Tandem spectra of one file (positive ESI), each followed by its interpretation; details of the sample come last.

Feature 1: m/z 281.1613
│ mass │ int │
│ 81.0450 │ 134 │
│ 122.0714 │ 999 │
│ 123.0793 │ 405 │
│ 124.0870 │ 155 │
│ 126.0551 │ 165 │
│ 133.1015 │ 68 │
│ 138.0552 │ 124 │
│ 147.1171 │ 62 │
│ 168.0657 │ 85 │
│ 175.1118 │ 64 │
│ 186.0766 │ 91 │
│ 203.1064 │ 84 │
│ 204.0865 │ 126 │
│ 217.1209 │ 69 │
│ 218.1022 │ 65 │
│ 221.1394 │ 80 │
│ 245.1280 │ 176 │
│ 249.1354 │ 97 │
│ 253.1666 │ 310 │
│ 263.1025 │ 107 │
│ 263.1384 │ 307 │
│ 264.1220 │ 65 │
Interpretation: Ranked ion formulas (unconfirmed): C13H21N4O3+ (72% of fragment height). Precursor loses CO to 253.1666. Small ions: 168.0657 C8H10NO3+, 147.1171 C11H15+, 138.0552 C7H8NO2+, 133.1015 C10H13+, 126.0551 C6H8NO2+, 124.0870 C6H10N3+, 122.0714 C6H8N3+, 81.0450 C4H5N2+. Observed at 0.9 min.

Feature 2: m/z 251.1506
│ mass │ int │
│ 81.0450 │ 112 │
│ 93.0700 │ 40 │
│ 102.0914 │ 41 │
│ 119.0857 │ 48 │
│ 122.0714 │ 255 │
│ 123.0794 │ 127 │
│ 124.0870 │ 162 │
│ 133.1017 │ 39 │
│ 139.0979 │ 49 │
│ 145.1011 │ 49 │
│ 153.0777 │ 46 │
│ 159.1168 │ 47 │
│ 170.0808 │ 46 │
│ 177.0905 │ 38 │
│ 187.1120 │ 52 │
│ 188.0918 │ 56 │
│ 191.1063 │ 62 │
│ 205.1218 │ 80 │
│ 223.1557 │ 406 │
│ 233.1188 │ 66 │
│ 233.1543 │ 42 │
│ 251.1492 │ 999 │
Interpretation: Best ion formula, uncertain: C12H19N4O2+. This scan alone may not settle the call. Observed at 0.9 min.
Peaks:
251.1492: precursor
223.1557: C11H19N4O+ loss of CO
205.1218: C11H15N3O+•
170.0808: C6H10N4O2+•
153.0777: C6H9N4O+ loss of C6H10O
139.0979: C6H11N4+
133.1017: C10H13+
124.0870: C6H10N3+
123.0794: C6H9N3+•
122.0714: C6H8N3+
119.0857: C9H11+
102.0914: C5H12NO+
93.0700: C7H9+
81.0450: C4H5N2+
Ranked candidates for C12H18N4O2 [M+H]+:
CC(=CCCO)N(C=O)Cc1cnc(C)nc1N (21%)
CCC(=O)C(C)N(C=O)Cc1cnc(C)nc1N (in silico) (4%)
other (75%)

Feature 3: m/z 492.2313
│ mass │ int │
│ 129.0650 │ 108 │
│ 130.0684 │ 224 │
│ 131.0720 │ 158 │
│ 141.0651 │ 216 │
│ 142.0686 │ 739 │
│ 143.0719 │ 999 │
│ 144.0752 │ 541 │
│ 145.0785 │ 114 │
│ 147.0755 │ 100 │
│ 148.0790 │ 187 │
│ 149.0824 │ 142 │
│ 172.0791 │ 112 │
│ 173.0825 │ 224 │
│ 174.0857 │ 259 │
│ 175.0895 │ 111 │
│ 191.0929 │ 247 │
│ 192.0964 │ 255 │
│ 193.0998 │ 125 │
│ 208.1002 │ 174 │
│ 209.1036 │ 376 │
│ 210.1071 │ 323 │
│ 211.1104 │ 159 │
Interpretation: Small ions: 173.0825 C9H9N4+, 149.0824 C7H9N4+. Observed at 0.9 min.

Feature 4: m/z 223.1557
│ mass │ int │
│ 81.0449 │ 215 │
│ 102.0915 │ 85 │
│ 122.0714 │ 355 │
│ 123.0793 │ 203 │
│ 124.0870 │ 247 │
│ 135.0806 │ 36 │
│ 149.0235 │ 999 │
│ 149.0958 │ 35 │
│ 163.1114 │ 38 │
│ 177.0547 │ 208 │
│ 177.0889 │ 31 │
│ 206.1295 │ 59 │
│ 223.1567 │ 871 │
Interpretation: Small ions: 124.0870 C6H10N3+, 122.0714 C6H8N3+, 102.0915 C5H12NO+, 81.0449 C4H5N2+. Observed at 0.9 min.

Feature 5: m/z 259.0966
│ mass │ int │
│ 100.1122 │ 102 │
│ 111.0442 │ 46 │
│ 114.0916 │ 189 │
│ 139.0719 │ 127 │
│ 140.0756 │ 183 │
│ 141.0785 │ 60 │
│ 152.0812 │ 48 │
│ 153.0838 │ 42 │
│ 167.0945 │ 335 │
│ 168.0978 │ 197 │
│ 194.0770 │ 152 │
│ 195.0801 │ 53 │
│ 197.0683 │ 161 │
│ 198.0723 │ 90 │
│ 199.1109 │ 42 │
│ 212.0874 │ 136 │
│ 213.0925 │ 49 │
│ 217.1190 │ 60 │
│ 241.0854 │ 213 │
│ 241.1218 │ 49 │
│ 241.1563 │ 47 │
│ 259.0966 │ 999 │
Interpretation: Precursor loses H2O to 241.0854. Small ions: 114.0916 C6H12NO+, 111.0442 C6H7O2+, 100.1122 C6H14N+. Observed at 1.0 min.

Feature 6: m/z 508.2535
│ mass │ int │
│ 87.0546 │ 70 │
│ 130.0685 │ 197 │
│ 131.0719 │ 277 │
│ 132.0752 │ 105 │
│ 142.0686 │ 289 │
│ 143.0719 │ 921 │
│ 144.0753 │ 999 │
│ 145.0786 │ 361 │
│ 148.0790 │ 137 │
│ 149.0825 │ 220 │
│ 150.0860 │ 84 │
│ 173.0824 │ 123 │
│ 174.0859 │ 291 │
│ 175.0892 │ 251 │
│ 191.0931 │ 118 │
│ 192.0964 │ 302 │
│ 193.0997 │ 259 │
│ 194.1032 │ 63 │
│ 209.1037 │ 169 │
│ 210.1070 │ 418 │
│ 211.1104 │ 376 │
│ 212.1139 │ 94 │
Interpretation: Small ions: 173.0824 C9H9N4+, 149.0825 C7H9N4+. Observed at 1.0 min.

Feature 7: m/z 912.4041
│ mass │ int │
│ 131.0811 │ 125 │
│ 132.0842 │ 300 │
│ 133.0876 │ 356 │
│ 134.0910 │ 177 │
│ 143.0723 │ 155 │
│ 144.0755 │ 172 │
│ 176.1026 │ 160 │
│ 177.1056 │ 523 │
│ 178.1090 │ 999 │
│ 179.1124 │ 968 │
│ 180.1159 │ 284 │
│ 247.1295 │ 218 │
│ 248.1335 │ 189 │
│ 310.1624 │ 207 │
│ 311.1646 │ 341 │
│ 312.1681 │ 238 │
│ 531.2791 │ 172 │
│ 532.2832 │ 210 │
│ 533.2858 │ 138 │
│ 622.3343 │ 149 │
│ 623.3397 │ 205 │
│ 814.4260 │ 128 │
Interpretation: Precursor loses H3PO4 to 814.4260. Small ions: 131.0811 C5H11N2O2+. Observed at 1.1 min.

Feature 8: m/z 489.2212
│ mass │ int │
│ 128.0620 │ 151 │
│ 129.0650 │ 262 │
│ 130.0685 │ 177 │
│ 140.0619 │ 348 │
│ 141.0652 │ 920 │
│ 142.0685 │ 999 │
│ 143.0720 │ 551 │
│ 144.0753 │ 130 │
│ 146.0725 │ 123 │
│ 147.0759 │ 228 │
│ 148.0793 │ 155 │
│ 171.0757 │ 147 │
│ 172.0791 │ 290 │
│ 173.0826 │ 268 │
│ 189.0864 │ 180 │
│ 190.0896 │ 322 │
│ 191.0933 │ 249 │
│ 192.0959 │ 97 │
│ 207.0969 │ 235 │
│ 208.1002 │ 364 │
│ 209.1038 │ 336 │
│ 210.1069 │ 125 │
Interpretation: Small ions: 173.0826 C9H9N4+. Observed at 1.1 min.

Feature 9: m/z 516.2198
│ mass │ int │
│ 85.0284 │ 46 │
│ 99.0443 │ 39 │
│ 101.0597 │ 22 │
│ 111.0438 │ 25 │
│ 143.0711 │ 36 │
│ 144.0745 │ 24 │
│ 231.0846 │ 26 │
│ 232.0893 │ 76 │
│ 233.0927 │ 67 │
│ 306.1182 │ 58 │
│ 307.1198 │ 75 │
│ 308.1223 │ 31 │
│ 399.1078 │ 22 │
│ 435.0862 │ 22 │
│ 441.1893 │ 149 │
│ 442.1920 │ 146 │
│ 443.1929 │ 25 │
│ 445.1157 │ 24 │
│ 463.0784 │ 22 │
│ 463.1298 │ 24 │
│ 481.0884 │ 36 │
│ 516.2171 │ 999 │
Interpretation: Small ions: 111.0438 C6H7O2+, 101.0597 C5H9O2+, 99.0443 C5H7O2+, 85.0284 C4H5O2+. Observed at 1.2 min.

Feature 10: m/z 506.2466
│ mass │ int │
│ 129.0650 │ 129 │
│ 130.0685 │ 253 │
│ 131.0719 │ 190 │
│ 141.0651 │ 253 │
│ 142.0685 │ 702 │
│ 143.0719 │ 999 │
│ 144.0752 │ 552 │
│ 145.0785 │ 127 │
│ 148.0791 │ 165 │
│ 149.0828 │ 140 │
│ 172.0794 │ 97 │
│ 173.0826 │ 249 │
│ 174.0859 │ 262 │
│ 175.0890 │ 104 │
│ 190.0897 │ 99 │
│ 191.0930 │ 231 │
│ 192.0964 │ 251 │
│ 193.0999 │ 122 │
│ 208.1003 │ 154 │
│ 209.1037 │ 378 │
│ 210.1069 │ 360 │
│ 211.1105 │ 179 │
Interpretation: Small ions: 173.0826 C9H9N4+, 149.0828 C7H9N4+. Observed at 1.3 min.

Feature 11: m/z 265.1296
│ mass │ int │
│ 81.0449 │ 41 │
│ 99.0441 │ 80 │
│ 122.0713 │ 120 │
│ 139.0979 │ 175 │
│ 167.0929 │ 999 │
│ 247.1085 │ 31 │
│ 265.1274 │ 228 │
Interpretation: Likely formula C12H16N4O3 ([M+H]+, ion C12H17N4O3+). Observed at 1.3 min.
Peaks:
265.1274: precursor
167.0929: C7H11N4O+ loss of C5H6O2
139.0979: C6H11N4+
122.0713: C6H8N3+
99.0441: C5H7O2+
81.0449: C4H5N2+

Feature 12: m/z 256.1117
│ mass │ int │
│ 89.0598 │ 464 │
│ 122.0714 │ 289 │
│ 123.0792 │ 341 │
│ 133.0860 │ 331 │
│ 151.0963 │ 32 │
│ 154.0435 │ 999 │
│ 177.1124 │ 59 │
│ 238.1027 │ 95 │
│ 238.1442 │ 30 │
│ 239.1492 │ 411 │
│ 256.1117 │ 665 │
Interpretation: Small ions: 122.0714 C6H8N3+, 89.0598 C4H9O2+. Commonly read as 89.0598 (polyethylene glycol unit), though other structures fit. Observed at 1.3 min.

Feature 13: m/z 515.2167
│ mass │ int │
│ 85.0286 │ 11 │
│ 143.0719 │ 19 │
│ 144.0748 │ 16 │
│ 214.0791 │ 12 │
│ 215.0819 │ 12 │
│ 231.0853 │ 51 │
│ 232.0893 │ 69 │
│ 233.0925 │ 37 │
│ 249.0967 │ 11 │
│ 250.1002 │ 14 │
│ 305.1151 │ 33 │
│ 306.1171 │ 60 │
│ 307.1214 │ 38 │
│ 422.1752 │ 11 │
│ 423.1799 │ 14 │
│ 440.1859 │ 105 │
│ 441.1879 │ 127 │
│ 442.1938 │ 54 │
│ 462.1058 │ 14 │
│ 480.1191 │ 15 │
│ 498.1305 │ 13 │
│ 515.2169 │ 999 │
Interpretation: Precursor loses C2H5NO2 to 440.1859. Small ions: 85.0286 C4H5O2+. Observed at 1.3 min.

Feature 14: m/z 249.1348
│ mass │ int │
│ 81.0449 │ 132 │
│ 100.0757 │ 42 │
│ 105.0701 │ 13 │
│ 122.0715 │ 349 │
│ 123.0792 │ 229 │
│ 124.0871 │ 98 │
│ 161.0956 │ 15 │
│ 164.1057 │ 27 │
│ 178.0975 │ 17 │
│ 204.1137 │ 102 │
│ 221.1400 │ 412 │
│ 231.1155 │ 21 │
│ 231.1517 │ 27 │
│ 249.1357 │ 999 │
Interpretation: Likely formula C12H16N4O2 ([M+H]+, ion C12H17N4O2+). Observed at 1.5 min.
Peaks:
249.1357: precursor
204.1137: C11H14N3O+ loss of CH3NO
178.0975: C9H12N3O+ loss of C3H5NO
124.0871: C6H10N3+
123.0792: C6H9N3+•
122.0715: C6H8N3+
100.0757: C5H10NO+
81.0449: C4H5N2+
Ranked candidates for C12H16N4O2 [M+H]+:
CC(=CC=CO)N(C=O)Cc1cnc(C)nc1N (in silico) (13%)
other (87%)

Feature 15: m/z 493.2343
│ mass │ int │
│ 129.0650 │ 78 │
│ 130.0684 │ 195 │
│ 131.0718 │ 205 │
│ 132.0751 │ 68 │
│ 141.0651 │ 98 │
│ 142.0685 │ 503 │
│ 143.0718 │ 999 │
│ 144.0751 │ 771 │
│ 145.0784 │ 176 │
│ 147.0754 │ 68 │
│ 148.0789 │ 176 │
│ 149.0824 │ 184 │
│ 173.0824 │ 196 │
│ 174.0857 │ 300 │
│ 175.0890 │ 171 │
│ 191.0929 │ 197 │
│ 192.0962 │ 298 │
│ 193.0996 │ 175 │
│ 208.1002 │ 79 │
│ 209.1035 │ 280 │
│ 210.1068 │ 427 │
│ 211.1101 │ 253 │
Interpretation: Small ions: 173.0824 C9H9N4+, 149.0824 C7H9N4+. Observed at 1.5 min.

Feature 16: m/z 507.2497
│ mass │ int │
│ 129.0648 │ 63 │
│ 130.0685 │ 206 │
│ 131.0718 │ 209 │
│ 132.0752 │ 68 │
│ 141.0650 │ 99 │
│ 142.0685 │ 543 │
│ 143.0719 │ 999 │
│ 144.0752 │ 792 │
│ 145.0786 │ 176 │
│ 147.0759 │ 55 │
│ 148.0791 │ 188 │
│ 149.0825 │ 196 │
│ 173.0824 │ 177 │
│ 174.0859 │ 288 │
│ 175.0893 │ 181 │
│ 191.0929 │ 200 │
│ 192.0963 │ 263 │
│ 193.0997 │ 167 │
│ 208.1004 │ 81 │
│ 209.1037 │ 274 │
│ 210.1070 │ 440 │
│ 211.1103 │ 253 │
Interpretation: Small ions: 173.0824 C9H9N4+, 149.0825 C7H9N4+. Observed at 1.5 min.

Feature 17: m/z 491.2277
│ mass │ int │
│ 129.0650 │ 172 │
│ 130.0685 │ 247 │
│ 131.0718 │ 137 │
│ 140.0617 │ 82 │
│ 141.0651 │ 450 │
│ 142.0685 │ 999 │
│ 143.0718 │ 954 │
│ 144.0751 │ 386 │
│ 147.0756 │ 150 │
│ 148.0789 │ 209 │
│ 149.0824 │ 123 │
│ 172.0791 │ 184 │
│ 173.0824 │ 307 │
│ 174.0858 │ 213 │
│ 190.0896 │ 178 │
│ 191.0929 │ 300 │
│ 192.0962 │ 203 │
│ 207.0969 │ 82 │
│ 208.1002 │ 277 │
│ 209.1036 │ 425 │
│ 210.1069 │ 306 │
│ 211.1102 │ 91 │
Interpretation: Small ions: 173.0824 C9H9N4+, 149.0824 C7H9N4+. Observed at 1.6 min.

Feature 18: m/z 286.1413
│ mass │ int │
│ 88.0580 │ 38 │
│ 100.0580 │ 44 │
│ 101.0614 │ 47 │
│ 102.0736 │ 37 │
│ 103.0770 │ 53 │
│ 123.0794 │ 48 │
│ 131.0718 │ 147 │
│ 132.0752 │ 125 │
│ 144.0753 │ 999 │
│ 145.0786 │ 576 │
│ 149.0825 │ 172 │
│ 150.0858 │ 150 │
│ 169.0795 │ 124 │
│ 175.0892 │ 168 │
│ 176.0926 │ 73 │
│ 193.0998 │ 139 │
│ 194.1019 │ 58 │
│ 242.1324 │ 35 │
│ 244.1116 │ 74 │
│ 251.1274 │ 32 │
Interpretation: Ion formula C15H21NNaO3+; adduct and structure open. This ion alone may not settle the call. Observed at 1.6 min.

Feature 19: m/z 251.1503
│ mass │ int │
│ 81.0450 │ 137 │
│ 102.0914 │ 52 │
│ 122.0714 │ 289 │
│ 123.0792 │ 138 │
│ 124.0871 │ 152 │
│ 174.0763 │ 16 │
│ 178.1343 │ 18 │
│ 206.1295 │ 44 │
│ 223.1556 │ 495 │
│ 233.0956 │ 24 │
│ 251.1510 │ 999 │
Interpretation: Likely formula C12H18N4O2 ([M+H]+, ion C12H19N4O2+). Observed at 1.6 min.
Peaks:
251.1510: precursor
223.1556: C11H19N4O+ loss of CO
206.1295: C11H16N3O+ loss of CH3NO
124.0871: C6H10N3+
123.0792: C6H9N3+•
122.0714: C6H8N3+
102.0914: C5H12NO+
81.0450: C4H5N2+
Ranked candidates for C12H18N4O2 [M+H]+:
CC(=CCCO)N(C=O)Cc1cnc(C)nc1N (22%)
CCC(=O)C(C)N(C=O)Cc1cnc(C)nc1N (in silico) (6%)
other (72%)

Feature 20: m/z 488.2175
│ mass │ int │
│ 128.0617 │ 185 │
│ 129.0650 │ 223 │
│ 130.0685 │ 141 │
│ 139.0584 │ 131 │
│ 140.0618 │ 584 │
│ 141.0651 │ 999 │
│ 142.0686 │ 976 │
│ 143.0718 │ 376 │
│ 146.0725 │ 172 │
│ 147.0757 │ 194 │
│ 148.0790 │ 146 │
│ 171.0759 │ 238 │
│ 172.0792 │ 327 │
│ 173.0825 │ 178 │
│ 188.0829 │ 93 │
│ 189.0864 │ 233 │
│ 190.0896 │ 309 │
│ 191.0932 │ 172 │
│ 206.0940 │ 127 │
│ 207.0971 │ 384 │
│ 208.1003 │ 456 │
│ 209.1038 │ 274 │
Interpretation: Ranked ion formulas (unconfirmed): C20H34N5O7S+ (86% of fragment height). Small ions: 173.0825 C9H9N4+. Observed at 1.6 min.

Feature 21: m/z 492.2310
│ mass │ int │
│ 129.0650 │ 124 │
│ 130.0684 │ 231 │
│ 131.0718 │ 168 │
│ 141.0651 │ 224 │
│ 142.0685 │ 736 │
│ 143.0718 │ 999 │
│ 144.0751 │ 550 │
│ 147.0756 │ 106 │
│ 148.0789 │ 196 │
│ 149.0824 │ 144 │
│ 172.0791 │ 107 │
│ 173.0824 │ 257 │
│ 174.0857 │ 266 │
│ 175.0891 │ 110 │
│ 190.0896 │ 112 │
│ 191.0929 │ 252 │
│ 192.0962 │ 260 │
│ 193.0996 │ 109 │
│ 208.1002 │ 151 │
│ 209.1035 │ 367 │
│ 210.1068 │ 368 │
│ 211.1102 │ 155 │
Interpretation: Small ions: 173.0824 C9H9N4+, 149.0824 C7H9N4+. Observed at 1.6 min.

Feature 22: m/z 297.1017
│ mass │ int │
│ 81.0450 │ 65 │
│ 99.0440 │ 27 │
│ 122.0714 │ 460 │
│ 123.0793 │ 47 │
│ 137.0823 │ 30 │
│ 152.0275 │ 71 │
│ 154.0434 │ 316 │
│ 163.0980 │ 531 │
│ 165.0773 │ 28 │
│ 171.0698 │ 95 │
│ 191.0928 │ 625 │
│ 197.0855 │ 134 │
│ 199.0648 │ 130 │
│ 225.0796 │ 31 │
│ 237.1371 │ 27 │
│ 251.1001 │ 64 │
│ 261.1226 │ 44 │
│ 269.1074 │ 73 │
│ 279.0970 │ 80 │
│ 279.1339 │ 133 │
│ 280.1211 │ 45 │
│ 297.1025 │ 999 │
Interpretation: Best ion formula, uncertain: C12H17N4O3S+. Observed at 1.6 min.
Peaks:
297.1025: precursor
269.1074: C11H17N4O2S+ loss of CO
199.0648: C7H11N4OS+ loss of C5H6O2
197.0855: C8H13N4S+
191.0928: C9H11N4O+
171.0698: C6H11N4S+
165.0773: C7H9N4O+
163.0980: C8H11N4+
154.0434: C6H8N3S+
152.0275: C6H6N3S+
137.0823: C6H9N4+
122.0714: C6H8N3+
99.0440: C5H7O2+
81.0450: C4H5N2+

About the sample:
Source given for the study: environmental samples
Instrument: Q Exactive
Preparation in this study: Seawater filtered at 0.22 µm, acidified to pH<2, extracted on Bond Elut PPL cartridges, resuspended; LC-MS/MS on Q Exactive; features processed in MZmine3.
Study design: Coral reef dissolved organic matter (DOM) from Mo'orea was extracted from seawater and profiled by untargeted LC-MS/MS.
Setting: coral reef, Mo'orea
Material: seawater DOM (PPL extract)
Method: Q Exactive LC-MS/MS, PPL extract
Title: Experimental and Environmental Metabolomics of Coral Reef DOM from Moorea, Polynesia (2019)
